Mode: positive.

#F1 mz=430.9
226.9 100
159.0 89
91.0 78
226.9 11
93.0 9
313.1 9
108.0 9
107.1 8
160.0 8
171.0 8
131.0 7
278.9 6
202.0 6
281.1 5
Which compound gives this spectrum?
Likely inorganic or metal-containing ion. Retention time: 7.0 min.

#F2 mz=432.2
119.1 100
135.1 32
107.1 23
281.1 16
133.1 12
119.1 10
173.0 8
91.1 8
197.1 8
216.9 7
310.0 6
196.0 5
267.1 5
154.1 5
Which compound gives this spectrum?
Best ion formula, uncertain: C24H34NO6+. Retention time: 3.6 min.

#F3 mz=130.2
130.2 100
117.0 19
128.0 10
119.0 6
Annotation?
Best ion formula, uncertain: C8H20N+. A better scan would help confirm this. Retention time: 6.3 min.

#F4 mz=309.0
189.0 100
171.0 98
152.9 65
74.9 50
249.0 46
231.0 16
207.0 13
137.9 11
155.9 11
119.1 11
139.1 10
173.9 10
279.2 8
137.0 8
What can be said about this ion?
Likely inorganic or metal-containing ion. Retention time: 3.4 min.

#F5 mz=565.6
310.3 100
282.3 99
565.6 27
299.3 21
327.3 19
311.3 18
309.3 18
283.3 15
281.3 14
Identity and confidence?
[M+H]+ of C36H72N2O2; a weak lead is N-[2-(hexadecanoylamino)ethyl]octadecanamide, CCCCCCCCCCCCCCCCCC(=O)NCCNC(=O)CCCCCCCCCCCCCCC or something close to it. A better scan would help confirm this. Retention time: 5.7 min.
Chance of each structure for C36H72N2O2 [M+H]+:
N-[2-(hexadecanoylamino)ethyl]octadecanamide, CCCCCCCCCCCCCCCCCC(=O)NCCNC(=O)CCCCCCCCCCCCCCC: 69%
other: 31%

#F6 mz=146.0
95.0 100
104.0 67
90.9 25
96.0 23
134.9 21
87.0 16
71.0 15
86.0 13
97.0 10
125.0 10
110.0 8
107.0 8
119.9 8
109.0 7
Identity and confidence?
Likely inorganic or metal-containing ion. A better scan would help confirm this. Retention time: 3.0 min.

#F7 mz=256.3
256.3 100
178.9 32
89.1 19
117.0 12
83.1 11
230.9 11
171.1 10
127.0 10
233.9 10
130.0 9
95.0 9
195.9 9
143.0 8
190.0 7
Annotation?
Best ion formula, uncertain: C16H34NO+. A better scan would help confirm this. Retention time: 5.0 min.

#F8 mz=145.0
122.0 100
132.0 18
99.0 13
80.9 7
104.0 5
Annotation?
Reads as chromium adduct ion (CrC2H7NO3+). A better scan would help confirm this. Retention time: 6.5 min.

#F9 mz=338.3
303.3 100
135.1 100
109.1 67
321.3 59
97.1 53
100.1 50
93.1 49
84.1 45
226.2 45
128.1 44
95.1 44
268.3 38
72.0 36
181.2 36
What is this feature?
Best ion formula, uncertain: C22H44NO+. Retention time: 5.4 min.

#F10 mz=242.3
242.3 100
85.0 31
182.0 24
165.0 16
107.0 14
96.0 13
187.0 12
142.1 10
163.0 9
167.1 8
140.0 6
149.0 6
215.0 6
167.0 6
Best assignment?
Best ion formula, uncertain: C16H36N+. A better scan would help confirm this. Retention time: 3.8 min.

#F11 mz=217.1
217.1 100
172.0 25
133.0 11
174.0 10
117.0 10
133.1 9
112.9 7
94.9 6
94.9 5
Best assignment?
Likely inorganic or metal-containing ion. A better scan would help confirm this. Retention time: 6.0 min.

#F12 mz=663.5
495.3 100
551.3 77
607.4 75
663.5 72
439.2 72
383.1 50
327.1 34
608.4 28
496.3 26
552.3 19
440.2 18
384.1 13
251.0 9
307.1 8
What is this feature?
Likely Tris(2,4-di-tert-butylphenyl)phosphate, CC(C)(C)c1ccc(OP(=O)(Oc2ccc(C(C)(C)C)cc2C(C)(C)C)Oc2ccc(C(C)(C)C)cc2C(C)(C)C)c(C(C)(C)C)c1 (C42H63O4P, [M+H]+). Retention time: 6.9 min.
Chance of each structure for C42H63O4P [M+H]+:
Tris(2,4-di-tert-butylphenyl)phosphate, CC(C)(C)c1ccc(OP(=O)(Oc2ccc(C(C)(C)C)cc2C(C)(C)C)Oc2ccc(C(C)(C)C)cc2C(C)(C)C)c(C(C)(C)C)c1: 83%
other: 17%

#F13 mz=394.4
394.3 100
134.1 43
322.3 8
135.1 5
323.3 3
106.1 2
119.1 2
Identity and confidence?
Likely DODPA, CC(C)(C)CC(C)(C)c1ccc(Nc2ccc(C(C)(C)CC(C)(C)C)cc2)cc1 (C28H43N, [M+H]+). Retention time: 5.7 min.
Chance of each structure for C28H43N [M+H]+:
DODPA, CC(C)(C)CC(C)(C)c1ccc(Nc2ccc(C(C)(C)CC(C)(C)C)cc2)cc1: 76%
other: 24%

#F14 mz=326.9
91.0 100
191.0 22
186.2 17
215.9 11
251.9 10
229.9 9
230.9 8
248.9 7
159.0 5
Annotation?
Reads as salt cluster ion (C2H4O4Cl2F3Na3K+). Retention time: 7.6 min.

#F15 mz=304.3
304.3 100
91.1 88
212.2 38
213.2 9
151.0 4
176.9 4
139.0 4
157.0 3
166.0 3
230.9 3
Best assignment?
Best ion formula, uncertain: C21H38N+. A better scan would help confirm this. Retention time: 3.7 min.

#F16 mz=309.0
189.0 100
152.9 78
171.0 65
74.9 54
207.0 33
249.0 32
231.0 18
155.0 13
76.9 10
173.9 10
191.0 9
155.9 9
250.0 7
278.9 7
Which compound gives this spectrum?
Likely inorganic or metal-containing ion. Retention time: 3.0 min.

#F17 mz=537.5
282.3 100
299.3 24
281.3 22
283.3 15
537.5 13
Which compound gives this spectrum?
[M+H]+ of C34H68N2O2; a weak lead is N-[2-(hexadecanoylamino)ethyl]hexadecanamide, CCCCCCCCCCCCCCCC(=O)NCCNC(=O)CCCCCCCCCCCCCCC or something close to it. Retention time: 7.3 min.
Chance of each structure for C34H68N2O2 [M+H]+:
N-[2-(hexadecanoylamino)ethyl]hexadecanamide, CCCCCCCCCCCCCCCC(=O)NCCNC(=O)CCCCCCCCCCCCCCC: 66%
other: 34%

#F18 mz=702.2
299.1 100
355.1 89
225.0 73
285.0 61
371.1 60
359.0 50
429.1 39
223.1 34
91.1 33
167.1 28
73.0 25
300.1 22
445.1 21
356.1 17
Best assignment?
Likely siloxane background ion. Retention time: 5.4 min.

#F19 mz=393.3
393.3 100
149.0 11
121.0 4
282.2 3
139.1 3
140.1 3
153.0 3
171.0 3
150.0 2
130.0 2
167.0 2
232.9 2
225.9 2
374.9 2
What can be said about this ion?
Composition C22H42NaO4+; not identified further. A better scan would help confirm this. Retention time: 5.2 min.

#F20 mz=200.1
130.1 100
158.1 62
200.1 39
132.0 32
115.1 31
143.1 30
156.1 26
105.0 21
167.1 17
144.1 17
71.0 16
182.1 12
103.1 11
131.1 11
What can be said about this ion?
Best ion formula, uncertain: C13H14NO+. Retention time: 3.6 min.

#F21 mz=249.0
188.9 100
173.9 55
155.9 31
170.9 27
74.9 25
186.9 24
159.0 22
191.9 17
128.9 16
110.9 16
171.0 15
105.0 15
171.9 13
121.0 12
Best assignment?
Likely inorganic or metal-containing ion. A better scan would help confirm this. Retention time: 3.5 min.

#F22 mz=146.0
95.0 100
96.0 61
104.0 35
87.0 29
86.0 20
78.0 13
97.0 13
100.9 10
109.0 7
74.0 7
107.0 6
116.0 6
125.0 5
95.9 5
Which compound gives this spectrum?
Likely inorganic or metal-containing ion. A better scan would help confirm this. Retention time: 3.8 min.

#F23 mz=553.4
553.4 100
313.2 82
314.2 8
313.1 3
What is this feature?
Best ion formula, uncertain: C30H58NaO5S+. Retention time: 5.8 min.
Chance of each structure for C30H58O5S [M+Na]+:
Didodecyl 3,3'-sulphinylbispropionate, CCCCCCCCCCCCOC(=O)CC[S+]([O-])CCC(=O)OCCCCCCCCCCCC: 37%
other: 63%

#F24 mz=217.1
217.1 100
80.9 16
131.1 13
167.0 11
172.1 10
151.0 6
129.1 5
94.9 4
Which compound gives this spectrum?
Likely inorganic or metal-containing ion. A better scan would help confirm this. Retention time: 7.2 min.

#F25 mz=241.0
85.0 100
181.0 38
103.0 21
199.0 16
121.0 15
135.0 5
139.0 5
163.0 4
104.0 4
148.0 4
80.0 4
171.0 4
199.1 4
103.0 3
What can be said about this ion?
Likely inorganic or metal-containing ion. Retention time: 3.2 min.

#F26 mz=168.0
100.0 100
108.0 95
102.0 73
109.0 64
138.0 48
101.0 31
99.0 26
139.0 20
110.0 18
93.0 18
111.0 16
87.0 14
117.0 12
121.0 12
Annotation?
Reads as magnesium adduct ion (MgC5H8N2OS+). Retention time: 2.9 min.

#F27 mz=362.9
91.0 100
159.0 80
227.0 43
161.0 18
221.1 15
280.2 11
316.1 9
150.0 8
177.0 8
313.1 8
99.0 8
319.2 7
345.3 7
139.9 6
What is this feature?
Reads as salt cluster ion (C2H9O10SNa6+). Retention time: 7.3 min.

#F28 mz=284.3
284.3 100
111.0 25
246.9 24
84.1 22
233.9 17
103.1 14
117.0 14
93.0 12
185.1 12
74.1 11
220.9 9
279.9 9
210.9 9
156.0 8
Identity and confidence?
Best ion formula, uncertain: C18H38NO+. A better scan would help confirm this. Retention time: 5.3 min.

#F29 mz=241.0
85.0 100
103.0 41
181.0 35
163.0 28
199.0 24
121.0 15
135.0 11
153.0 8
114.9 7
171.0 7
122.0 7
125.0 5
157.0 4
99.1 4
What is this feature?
Likely inorganic or metal-containing ion. A better scan would help confirm this. Retention time: 2.7 min.

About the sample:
Acquired on: Maxis II HD Bruker q-TOF
Sample metadata: run type: standard
Data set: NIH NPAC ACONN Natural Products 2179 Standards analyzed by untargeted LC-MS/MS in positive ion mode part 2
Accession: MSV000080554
